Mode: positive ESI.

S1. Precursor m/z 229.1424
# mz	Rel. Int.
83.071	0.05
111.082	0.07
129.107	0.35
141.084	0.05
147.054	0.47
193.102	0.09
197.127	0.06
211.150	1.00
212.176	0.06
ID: Composition C12H21O4+; not identified further. This scan alone may not settle the call. Much of the strong signal is not assigned to this ion. It comes off at 10.5 min.

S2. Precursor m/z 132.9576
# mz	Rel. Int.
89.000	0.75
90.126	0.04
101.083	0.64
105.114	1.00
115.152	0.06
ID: Likely inorganic or metal-containing ion. This scan alone may not settle the call. Estimated probability 0.69. It comes off at 10.5 min.

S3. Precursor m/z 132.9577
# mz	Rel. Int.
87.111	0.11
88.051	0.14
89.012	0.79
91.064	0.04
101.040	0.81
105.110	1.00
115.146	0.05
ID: Likely inorganic or metal-containing ion. This scan alone may not settle the call. Estimated probability 0.66. It comes off at 10.4 min.

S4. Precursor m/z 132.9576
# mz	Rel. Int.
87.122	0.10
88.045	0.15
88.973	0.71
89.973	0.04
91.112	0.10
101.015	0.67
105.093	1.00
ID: Likely inorganic or metal-containing ion. This scan alone may not settle the call. Estimated probability 0.76. It comes off at 10.5 min.

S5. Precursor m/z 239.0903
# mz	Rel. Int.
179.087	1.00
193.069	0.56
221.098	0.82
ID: Tentative composition C12H15O5+. This scan alone may not settle the call. Much of the strong signal is not assigned to this ion. It comes off at 10.5 min.

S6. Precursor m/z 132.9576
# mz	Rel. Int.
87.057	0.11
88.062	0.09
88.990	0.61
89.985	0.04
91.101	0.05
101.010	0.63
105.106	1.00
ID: Likely inorganic or metal-containing ion. This scan alone may not settle the call. Estimated probability 0.78. It comes off at 10.5 min.

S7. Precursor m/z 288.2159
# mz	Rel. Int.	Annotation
85.061	0.37
127.151	0.16
229.178	1.00	C13H25O3+ (loss of C2H5NO)
ID: Tentative composition C15H30NO4+. This scan alone may not settle the call. Estimated probability 0.81. It comes off at 10.4 min.

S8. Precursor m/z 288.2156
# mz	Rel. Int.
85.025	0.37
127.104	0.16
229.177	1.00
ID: Tentative composition C15H30NO4+. This scan alone may not settle the call. Much of the strong signal is not assigned to this ion. It comes off at 10.5 min.

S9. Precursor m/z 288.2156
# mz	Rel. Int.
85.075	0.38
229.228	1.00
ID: Tentative composition C15H30NO4+. This scan alone may not settle the call. Much of the strong signal is not assigned to this ion. It comes off at 10.5 min.

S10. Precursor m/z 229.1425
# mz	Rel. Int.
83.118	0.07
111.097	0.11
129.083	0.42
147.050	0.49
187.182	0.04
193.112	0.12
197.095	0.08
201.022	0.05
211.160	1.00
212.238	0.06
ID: Tentative composition C12H21O4+. This scan alone may not settle the call. Much of the strong signal is not assigned to this ion. It comes off at 10.5 min.

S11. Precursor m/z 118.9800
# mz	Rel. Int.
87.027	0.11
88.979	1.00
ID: Likely inorganic or metal-containing ion. This scan alone may not settle the call. Estimated probability 0.78. It comes off at 10.5 min.

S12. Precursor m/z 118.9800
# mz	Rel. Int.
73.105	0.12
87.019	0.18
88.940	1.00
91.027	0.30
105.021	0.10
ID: Likely inorganic or metal-containing ion. This scan alone may not settle the call. Estimated probability 0.78. It comes off at 10.5 min.

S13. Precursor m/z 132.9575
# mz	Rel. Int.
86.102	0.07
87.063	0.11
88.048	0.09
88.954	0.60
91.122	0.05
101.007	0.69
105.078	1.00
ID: Likely inorganic or metal-containing ion. This scan alone may not settle the call. Estimated probability 0.76. It comes off at 10.5 min.

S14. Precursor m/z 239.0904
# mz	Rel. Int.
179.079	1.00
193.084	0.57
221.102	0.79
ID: Tentative composition C12H15O5+. This scan alone may not settle the call. Much of the strong signal is not assigned to this ion. It comes off at 10.5 min.

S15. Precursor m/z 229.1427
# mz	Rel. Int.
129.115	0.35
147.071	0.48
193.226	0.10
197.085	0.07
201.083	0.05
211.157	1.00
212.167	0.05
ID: Composition C12H21O4+; not identified further. This scan alone may not settle the call. Much of the strong signal is not assigned to this ion. It comes off at 10.4 min.

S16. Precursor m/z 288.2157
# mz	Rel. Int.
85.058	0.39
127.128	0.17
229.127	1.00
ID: Tentative composition C15H30NO4+. This scan alone may not settle the call. Much of the strong signal is not assigned to this ion. It comes off at 10.5 min.

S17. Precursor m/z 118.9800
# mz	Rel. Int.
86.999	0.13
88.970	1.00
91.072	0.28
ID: Likely inorganic or metal-containing ion. This scan alone may not settle the call. Estimated probability 0.78. It comes off at 10.4 min.

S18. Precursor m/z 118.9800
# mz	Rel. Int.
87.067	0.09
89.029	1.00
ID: Likely inorganic or metal-containing ion. This scan alone may not settle the call. Estimated probability 0.78. It comes off at 10.5 min.

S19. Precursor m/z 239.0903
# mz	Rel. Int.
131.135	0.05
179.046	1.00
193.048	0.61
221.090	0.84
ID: Tentative composition C12H15O5+. This scan alone may not settle the call. Much of the strong signal is not assigned to this ion. It comes off at 10.5 min.

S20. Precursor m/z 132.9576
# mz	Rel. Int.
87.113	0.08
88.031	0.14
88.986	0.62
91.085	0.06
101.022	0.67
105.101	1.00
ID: Likely inorganic or metal-containing ion. This scan alone may not settle the call. Estimated probability 0.76. It comes off at 10.5 min.

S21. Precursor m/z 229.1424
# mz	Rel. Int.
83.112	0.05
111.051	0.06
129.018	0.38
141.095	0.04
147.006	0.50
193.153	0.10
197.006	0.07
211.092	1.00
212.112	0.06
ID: Tentative composition C12H21O4+. This scan alone may not settle the call. Much of the strong signal is not assigned to this ion. It comes off at 10.5 min.

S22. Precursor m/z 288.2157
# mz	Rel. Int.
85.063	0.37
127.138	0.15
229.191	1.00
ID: Tentative composition C15H30NO4+. This scan alone may not settle the call. Much of the strong signal is not assigned to this ion. It comes off at 10.5 min.

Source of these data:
Instrument: LTQ Orbitrap Velos (Thermo Scientific)
Study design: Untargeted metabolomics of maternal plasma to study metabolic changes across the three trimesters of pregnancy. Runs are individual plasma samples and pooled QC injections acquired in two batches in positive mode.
Run type: pooled QC
Study: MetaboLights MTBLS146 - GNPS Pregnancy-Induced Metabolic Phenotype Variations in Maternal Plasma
